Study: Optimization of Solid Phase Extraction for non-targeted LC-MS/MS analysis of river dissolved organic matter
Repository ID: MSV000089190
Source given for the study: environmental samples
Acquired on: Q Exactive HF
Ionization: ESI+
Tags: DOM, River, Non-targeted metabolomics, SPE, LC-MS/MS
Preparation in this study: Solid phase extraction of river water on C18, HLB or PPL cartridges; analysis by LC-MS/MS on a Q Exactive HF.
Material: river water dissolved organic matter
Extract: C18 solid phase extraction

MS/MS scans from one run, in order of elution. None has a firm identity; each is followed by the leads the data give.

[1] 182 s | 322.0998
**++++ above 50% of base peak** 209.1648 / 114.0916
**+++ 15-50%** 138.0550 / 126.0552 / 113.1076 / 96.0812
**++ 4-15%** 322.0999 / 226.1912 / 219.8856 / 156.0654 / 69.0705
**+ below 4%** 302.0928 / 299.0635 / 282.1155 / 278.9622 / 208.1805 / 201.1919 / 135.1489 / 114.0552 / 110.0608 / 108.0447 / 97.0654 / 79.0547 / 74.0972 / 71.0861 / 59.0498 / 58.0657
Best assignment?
Fragments with one fitting formula: 138.0550 C7H8NO2+, 126.0552 C6H8NO2+, 114.0916 C6H12NO+, 113.1076 C6H13N2+, 96.0812 C6H10N+.

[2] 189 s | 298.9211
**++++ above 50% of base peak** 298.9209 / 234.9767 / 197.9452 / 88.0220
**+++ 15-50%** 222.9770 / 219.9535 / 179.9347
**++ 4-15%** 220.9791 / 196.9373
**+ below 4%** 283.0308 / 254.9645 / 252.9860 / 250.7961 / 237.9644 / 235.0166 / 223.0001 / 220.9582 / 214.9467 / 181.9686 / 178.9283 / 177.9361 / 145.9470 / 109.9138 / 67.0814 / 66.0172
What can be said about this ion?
Likely inorganic or metal-containing ion.

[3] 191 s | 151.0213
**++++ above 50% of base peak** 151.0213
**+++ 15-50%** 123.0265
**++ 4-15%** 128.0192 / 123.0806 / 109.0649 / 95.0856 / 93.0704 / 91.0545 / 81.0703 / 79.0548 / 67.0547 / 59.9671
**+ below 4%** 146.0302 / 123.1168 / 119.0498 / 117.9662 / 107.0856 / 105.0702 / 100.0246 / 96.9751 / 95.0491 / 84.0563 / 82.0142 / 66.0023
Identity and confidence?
Losses from the precursor: CO to 123.0265. Ion formula probably C8H7OS+.

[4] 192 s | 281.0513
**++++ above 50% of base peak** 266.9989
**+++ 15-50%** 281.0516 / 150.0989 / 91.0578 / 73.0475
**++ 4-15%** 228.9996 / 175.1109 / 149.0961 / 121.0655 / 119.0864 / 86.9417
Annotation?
Likely siloxane background ion.

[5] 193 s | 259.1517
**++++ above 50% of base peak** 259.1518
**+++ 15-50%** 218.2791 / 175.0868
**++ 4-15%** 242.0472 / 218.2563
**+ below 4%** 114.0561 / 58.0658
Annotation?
The ion is C11H24NaO5+. This ion alone may not settle the call.

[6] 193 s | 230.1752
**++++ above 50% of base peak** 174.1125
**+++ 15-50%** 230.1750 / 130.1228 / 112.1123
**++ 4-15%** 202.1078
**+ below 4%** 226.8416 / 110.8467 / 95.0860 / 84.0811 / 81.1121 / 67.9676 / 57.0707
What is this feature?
Losses from the precursor: C4H8 to 174.1125. [M+H]+ of C12H23NO3, probably Icaridin, CCC(C)OC(=O)N1CCCCC1CCO. Likely class: Piperidines.
Structure candidates for C12H23NO3 [M+H]+, most likely first: Icaridin, CCC(C)OC(=O)N1CCCCC1CCO (0.81) | something else (0.19)

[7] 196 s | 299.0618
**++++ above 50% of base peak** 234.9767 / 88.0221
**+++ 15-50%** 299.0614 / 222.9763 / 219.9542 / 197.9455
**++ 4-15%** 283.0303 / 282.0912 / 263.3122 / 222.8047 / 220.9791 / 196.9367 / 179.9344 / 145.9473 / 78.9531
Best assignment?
Likely inorganic or metal-containing ion.

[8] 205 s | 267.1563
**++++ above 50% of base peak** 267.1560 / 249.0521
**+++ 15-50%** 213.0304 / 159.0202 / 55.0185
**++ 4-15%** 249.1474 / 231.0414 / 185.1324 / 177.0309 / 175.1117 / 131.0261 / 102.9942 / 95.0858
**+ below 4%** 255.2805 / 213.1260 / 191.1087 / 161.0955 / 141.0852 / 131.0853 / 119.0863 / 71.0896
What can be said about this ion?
Fragments with one fitting formula: 95.0858 C7H11+.

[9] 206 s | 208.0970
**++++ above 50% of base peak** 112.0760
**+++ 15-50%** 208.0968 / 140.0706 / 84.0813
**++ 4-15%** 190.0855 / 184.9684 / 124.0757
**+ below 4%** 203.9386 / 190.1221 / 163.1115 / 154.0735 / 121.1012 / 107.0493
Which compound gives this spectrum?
[M+H]+ of C11H13NO3, probably 1-[2-(furan-2-yl)-2-oxoethyl]piperidin-2-one, O=C(CN1CCCCC1=O)c1ccco1. Likely class: Organooxygen compounds.
Structure candidates for C11H13NO3 [M+H]+, most likely first: 1-[2-(furan-2-yl)-2-oxoethyl]piperidin-2-one, O=C(CN1CCCCC1=O)c1ccco1 (0.77) | something else (0.23)

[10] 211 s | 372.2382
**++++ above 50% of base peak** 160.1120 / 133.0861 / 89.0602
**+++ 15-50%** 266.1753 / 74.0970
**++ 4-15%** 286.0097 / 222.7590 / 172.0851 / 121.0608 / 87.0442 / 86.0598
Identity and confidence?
Ion formula probably C19H34NO6+.

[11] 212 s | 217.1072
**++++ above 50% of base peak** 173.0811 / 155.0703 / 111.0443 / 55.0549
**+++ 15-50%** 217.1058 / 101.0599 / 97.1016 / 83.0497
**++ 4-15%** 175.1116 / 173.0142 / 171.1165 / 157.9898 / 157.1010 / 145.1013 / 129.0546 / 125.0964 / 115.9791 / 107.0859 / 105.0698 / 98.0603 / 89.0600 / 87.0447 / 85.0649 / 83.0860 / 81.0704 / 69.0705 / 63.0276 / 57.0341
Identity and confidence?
Losses from the precursor: C6H10O5 to 55.0549. Likely formula C10H16O5 ([M+H]+, ion C10H17O5+).
Structure candidates, most likely first: Lactone G (AA-DEG), O=C1CCCCC(=O)OCCOCCO1 as [M+H]+ (0.30) | bis(2-hydroxyethyl) hexanedioate, O=C(CCCCC(=O)OCCO)OCCO as [M+H-H2O]+ (0.17) | something else (0.53)

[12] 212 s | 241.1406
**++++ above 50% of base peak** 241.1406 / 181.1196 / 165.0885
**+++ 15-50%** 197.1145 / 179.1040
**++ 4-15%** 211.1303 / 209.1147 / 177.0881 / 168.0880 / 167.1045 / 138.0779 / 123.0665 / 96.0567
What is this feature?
Losses from the precursor: CH4O to 209.1147, C2H4O2 to 181.1196. Fragments with one fitting formula: 138.0779 C5H8N5+, 123.0665 C5H7N4+. Ranked ion formulas (unconfirmed): C9H17N6O2+, score 0.32.

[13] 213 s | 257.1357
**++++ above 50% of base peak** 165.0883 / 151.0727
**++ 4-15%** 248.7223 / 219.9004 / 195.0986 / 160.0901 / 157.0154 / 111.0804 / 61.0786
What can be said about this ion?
Ion formula probably C9H17N6O3+.
Structure candidates for C9H16N6O3 [M+H]+, most likely first: COCNc1nc(NCC=O)nc(NCOC)n1 (0.11) | N-[4,6-bis(methoxymethylamino)-1,3,5-triazin-2-yl]acetamide, COCNc1nc(NCOC)nc(NC(C)=O)n1 (0.05) | something else (0.84)

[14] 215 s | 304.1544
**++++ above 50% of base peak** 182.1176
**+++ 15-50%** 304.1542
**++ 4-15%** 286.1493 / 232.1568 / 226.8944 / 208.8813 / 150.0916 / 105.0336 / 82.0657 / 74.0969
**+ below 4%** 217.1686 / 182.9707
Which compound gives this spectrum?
[M+H]+ of C17H21NO4, probably Cocaine, COC(=O)C1C(OC(=O)c2ccccc2)CC2CCC1N2C. Likely class: Benzene and substituted derivatives.
Structure candidates for C17H21NO4 [M+H]+, most likely first: Cocaine, COC(=O)C1C(OC(=O)c2ccccc2)CC2CCC1N2C (0.88) | something else (0.12)

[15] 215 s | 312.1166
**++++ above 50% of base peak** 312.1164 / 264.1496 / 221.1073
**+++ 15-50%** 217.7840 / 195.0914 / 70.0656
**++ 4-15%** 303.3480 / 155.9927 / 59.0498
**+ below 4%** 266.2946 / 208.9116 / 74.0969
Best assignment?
Tentatively 6-piperazin-1-ylbenzo[b][1,4]benzothiazepine 11-oxide, O=S1c2ccccc2N=C(N2CCNCC2)c2ccccc21 or a related isomer (C17H17N3OS, [M+H]+). Likely class: Benzothiazepines.
Structure candidates for C17H17N3OS [M+H]+, most likely first: 6-piperazin-1-ylbenzo[b][1,4]benzothiazepine 11-oxide, O=S1c2ccccc2N=C(N2CCNCC2)c2ccccc21 (0.44) | something else (0.56)

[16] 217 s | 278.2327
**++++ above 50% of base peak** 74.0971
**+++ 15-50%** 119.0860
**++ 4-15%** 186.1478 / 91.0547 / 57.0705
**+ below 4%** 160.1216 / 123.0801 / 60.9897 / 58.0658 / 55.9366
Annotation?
Ion formula probably C14H32NO4+.

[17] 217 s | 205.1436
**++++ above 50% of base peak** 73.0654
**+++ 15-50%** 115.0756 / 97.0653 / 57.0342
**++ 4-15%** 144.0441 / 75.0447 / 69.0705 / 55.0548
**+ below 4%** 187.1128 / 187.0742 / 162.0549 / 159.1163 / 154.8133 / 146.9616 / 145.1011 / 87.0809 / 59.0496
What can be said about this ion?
Likely formula C10H20O4 ([M+H]+, ion C10H21O4+).

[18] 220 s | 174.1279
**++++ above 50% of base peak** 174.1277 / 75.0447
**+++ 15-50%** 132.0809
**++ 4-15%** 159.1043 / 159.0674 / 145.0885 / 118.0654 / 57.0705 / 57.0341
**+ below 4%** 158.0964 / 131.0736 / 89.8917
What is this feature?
Losses from the precursor: C3H6 to 132.0809, C4H8 to 118.0654. Likely formula C12H15N ([M+H]+, ion C12H16N+).

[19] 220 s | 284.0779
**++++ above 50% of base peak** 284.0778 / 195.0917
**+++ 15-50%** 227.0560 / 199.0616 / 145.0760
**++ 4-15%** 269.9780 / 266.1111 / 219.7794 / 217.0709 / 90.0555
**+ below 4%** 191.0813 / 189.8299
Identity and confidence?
Ion formula probably C13H10N5O3+.
